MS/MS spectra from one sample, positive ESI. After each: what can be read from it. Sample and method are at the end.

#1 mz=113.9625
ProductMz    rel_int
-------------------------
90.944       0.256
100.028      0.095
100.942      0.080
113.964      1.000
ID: Likely inorganic or metal-containing ion. A better scan would help confirm this. RT = 5.4 min

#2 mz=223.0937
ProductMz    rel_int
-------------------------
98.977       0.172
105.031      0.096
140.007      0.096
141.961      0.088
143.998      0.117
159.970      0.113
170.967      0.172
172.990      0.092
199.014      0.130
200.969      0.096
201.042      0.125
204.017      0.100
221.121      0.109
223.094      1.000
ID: Tentative composition C10H16NaO4+. This ion alone may not settle the call. Much of the strong signal is not assigned to this ion. RT = 4.7 min

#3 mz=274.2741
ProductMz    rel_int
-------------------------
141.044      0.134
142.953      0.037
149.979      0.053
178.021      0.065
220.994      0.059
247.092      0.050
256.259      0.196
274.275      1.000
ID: Tentative composition C16H36NO2+. RT = 5.4 min

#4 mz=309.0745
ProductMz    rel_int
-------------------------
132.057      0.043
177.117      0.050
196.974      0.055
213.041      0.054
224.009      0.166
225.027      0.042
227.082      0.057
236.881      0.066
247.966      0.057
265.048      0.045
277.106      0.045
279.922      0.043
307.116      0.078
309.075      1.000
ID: Tentative composition C16H14NaO5+. A better scan would help confirm this. RT = 4.7 min

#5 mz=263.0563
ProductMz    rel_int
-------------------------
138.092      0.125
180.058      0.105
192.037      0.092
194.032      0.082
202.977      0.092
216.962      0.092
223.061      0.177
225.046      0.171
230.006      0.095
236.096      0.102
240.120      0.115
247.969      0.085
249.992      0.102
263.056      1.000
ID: Likely siloxane background ion. A better scan would help confirm this. RT = 4.8 min

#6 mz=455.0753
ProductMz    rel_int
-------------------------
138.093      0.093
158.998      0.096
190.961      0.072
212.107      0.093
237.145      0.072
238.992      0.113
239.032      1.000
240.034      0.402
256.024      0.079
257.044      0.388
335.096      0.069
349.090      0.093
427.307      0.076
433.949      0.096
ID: Tentative composition C24H16NaO8+. RT = 4.3 min

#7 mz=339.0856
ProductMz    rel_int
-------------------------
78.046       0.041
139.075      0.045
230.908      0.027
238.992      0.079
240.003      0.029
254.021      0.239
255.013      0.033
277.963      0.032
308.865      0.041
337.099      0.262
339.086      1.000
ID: The ion is C17H16NaO6+. A better scan would help confirm this. RT = 5.1 min

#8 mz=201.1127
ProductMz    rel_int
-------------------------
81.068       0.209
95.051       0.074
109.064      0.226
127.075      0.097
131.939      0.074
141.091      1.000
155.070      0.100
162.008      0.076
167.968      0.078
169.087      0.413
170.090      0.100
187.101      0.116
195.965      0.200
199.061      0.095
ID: Likely formula C10H16O4 ([M+H]+, ion C10H17O4+). RT = 4.6 min.
Peak formulas, by exact mass: 109.064 C7H9O+ (loss of C3H8O3) | 127.075 C7H11O2+ (loss of C3H6O2) | 141.091 C8H13O2+ (loss of C2H4O2) | 155.070 C8H11O3+ (loss of C2H6O) | 169.087 C9H13O3+ (loss of CH4O)

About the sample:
Source: Citrus medica
MS platform: maXis 4G
Study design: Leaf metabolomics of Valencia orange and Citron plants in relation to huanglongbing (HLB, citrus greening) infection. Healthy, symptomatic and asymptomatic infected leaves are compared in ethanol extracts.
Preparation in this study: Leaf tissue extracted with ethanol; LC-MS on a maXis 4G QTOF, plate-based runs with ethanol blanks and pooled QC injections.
Material: leaf
Strain: Citron
Extract: ethanol
Study: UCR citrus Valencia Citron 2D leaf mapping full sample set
